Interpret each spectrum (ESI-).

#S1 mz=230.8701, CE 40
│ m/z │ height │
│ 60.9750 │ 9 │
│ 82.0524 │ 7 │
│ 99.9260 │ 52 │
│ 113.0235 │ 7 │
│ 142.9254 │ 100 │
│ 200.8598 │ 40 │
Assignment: Likely inorganic or metal-containing ion. Eluted at 458 s.

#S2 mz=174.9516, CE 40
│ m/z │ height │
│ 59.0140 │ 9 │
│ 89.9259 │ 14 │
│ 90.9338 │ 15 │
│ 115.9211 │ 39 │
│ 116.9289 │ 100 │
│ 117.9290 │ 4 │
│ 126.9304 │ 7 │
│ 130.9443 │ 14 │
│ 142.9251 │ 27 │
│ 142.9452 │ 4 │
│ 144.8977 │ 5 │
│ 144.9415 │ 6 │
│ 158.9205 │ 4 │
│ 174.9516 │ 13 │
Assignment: Likely inorganic or metal-containing ion. The spectrum may be mixed. Eluted at 460 s.

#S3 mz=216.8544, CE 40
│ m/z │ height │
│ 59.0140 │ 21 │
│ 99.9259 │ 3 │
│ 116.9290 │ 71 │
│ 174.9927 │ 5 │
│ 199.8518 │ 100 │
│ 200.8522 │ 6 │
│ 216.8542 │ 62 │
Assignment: Likely inorganic or metal-containing ion. Eluted at 460 s.

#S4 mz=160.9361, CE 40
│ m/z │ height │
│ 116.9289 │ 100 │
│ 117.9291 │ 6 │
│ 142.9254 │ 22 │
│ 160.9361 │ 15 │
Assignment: Likely inorganic or metal-containing ion. Eluted at 460 s.

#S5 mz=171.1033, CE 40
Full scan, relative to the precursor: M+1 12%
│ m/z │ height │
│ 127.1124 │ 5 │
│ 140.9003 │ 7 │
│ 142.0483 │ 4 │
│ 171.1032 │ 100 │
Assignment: Ion formula probably C9H15O3-. Eluted at 463 s.

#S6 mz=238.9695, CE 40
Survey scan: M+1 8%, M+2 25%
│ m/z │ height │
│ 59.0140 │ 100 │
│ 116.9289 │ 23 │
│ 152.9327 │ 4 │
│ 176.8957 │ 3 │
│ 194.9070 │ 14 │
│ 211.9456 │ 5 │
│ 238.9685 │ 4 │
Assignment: Tentative formulas, best first: C6H7O6S2-, score 0.46. Eluted at 465 s.

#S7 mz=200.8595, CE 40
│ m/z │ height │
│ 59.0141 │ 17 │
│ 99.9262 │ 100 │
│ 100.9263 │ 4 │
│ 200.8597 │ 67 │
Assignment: Likely inorganic or metal-containing ion. This scan alone may not settle the call. Eluted at 466 s.

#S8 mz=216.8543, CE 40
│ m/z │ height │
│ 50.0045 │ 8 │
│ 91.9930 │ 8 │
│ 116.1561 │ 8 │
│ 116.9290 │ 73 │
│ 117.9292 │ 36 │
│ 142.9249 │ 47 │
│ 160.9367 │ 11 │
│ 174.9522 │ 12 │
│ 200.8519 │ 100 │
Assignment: Likely inorganic or metal-containing ion. Eluted at 466 s.

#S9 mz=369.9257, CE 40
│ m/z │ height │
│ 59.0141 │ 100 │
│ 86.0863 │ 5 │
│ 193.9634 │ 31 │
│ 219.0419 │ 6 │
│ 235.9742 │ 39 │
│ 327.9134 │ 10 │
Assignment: Likely inorganic or metal-containing ion. Eluted at 468 s.

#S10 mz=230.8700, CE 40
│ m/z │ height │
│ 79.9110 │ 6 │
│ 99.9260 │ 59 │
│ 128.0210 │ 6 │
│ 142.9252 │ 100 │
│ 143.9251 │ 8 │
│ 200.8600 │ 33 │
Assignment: Likely inorganic or metal-containing ion. Eluted at 468 s.

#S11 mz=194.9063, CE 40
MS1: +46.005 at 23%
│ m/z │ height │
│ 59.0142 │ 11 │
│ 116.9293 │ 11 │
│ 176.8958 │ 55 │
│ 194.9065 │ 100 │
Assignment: Likely inorganic or metal-containing ion. Eluted at 469 s.

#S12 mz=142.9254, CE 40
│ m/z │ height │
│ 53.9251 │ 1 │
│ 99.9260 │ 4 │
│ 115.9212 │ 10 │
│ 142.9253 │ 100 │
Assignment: Ion formula probably C3BrN2-. This scan alone may not settle the call. Eluted at 472 s.

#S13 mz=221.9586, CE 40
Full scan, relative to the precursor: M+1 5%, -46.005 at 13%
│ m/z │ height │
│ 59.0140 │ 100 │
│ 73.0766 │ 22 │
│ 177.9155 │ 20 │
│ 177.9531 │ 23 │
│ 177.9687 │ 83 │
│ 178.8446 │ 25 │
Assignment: Likely inorganic or metal-containing ion. Eluted at 472 s.

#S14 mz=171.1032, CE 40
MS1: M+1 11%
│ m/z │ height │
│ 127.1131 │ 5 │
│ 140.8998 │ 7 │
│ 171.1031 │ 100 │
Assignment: Ion formula probably C9H15O3-. Eluted at 473 s.

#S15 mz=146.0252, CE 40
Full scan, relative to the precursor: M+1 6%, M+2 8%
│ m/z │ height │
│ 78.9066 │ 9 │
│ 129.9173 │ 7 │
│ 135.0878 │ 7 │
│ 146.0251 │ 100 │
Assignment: Ion formula probably C8H4NO2-. Eluted at 474 s.

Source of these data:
Sample origin: Mus musculus
Mass spectrometer: Thermo Q Exactive HF hybrid Orbitrap
Run details: material: anterior cingulate cortex; genotype: wild type; strain: C57 (wild-type control for Shank3b); chromatography: Reversed phase; Thermo Hypersil GOLD aQ (100 x 2.1mm,1.9um); treatment: WT; sample source: Anterior Cingulate Cortex
Data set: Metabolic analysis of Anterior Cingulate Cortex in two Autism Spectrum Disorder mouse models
